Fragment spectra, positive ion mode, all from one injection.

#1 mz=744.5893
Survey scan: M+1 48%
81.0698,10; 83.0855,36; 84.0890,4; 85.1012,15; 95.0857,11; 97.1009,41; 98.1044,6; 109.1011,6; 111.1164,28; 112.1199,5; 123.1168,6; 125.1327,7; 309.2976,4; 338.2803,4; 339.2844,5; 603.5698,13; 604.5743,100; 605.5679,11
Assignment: Ion formula probably C42H83NO7P+. (p = 0.75). RT 978 s. CE 30.
Peak assignments: 603.5698 C40H75O3+ | 125.1327 C9H17+ | 123.1168 C9H15+ | 111.1164 C8H15+ | 109.1011 C8H13+ | 97.1009 C7H13+ | 95.0857 C7H11+ | 85.1012 C6H13+ | 83.0855 C6H11+ | 81.0698 C6H9+

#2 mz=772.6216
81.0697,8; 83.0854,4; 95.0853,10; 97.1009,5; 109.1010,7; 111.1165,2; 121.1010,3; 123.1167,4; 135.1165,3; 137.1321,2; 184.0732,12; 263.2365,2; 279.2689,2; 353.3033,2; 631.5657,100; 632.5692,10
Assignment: Likely the lipid PC O-36:2 (C44H86NO7P, [M+H]+). This scan alone may not settle the call. (p = 0.83) The spectrum may be mixed. RT 978 s. CE 30.
Peak assignments: 631.5657 C41H75O4+ | 184.0732 C5H15NO4P+ | 109.1010 C8H13+ | 97.1009 C7H13+ | 95.0853 C7H11+ | 83.0854 C6H11+ | 81.0697 C6H9+

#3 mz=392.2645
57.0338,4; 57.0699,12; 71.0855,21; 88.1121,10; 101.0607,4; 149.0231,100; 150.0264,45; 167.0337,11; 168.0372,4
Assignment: Ion formula probably C19H38NO7+. This ion alone may not settle the call. (p = 0.54) The spectrum may be mixed. RT 978 s. CE 30.
Peak assignments: 167.0337 C8H7O4+ | 149.0231 C8H5O3+ | 88.1121 C5H14N+ | 71.0855 C5H11+ | 57.0699 C4H9+

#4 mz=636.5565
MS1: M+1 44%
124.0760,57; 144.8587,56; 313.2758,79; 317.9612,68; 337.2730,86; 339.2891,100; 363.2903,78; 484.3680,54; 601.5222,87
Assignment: Ion formula probably C39H74NO5+. RT 978 s. CE 30.

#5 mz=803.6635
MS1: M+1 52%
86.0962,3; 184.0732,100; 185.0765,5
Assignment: Ion formula probably C45H92N2O7P+. (p = 0.72). RT 979 s. CE 30.
Peak assignments: 184.0732 C5H15NO4P+

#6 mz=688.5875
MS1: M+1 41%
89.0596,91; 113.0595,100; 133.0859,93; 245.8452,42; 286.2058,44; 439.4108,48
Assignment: The ion is C43H78NO5+. This scan alone may not settle the call. (p = 0.91). RT 979 s. CE 30.
Peak assignments: 113.0595 C6H9O2+

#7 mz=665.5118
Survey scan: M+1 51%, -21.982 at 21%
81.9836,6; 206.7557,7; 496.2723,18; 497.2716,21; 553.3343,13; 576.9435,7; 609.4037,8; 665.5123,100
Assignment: The ion is C41H70NaO5+. This scan alone may not settle the call. RT 979 s. CE 30.

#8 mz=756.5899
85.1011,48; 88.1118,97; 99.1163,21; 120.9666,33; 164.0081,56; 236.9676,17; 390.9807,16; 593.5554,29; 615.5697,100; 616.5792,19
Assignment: Likely formula C43H82NO7P ([M+H]+, ion C43H83NO7P+). This scan alone may not settle the call. (p = 0.70) The spectrum may be mixed. RT 979 s. CE 30.
Peak assignments: 616.5792 C37H79NO3P+ | 615.5697 C41H75O3+ | 99.1163 C7H15+ | 88.1118 C5H14N+ | 85.1011 C6H13+

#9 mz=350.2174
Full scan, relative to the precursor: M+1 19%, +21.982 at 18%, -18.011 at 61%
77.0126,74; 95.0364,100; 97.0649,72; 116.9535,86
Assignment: Ion formula probably C16H32NO7+. This scan alone may not settle the call. (p = 0.83). RT 979 s. CE 30.
Peak assignments: 97.0649 C6H9O+ | 95.0364 C5H5NO+•

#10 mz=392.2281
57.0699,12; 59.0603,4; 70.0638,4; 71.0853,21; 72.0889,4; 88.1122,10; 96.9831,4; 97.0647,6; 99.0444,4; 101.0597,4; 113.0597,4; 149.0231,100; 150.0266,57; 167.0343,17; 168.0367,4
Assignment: Ion formula probably C18H34NO8+. The call may need more than this one scan. (p = 0.72) The spectrum may be mixed. RT 980 s. CE 30.
Peak assignments: 167.0343 C8H7O4+ | 149.0231 C8H5O3+ | 113.0597 C6H9O2+ | 101.0597 C5H9O2+ | 99.0444 C5H7O2+ | 97.0647 C6H9O+ | 71.0853 C5H11+ | 57.0699 C4H9+

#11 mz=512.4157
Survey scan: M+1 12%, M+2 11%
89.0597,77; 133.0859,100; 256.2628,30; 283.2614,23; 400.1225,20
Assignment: Ion formula probably C26H58NO8+. Likely class: Organooxygen compounds. (p = 0.89). RT 980 s. CE 30.
Peak assignments: 256.2628 C16H34NO+ | 133.0859 C6H13O3+ | 89.0597 C4H9O2+

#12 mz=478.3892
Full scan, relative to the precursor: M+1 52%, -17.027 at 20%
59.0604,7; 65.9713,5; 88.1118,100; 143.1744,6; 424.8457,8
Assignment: Ion formula probably C29H52NO4+. Likely class: Steroids and steroid derivatives. (p = 0.85). RT 981 s. CE 30.
Peak assignments: 88.1118 C5H14N+

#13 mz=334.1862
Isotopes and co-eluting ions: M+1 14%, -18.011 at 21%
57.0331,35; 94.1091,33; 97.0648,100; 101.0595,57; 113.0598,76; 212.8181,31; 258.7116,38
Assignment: Ion formula probably C15H28NO7+. (p = 0.65). RT 981 s. CE 30.
Peak assignments: 113.0598 C6H9O2+ | 101.0595 C5H9O2+ | 97.0648 C6H9O+ | 57.0331 C3H5O+

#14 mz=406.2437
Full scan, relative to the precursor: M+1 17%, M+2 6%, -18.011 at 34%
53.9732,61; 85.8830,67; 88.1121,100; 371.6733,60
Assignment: Ion formula probably C19H36NO8+. This scan alone may not settle the call. Some main peaks are unassigned, so the spectrum may be mixed. RT 981 s. CE 30.

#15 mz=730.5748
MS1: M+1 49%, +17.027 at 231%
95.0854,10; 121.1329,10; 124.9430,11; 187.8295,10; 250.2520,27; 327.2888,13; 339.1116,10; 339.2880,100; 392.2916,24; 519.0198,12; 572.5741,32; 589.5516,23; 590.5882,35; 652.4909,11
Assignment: Likely formula C41H80NO7P ([M+H]+, ion C41H81NO7P+). Likely class: Glycerophospholipids. (p = 0.92). RT 981 s. CE 30.
Peak assignments: 572.5741 C39H74NO+ | 392.2916 C20H43NO4P+ | 339.2880 C21H39O3+ | 327.2888 C20H39O3+ | 250.2520 C17H32N+ | 95.0854 C7H11+

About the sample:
Mass spectrometer: Thermo Orbitrap ID-X Tribrid
Method: positive mode lipidomics, C18
Run type: pooled QC
Sample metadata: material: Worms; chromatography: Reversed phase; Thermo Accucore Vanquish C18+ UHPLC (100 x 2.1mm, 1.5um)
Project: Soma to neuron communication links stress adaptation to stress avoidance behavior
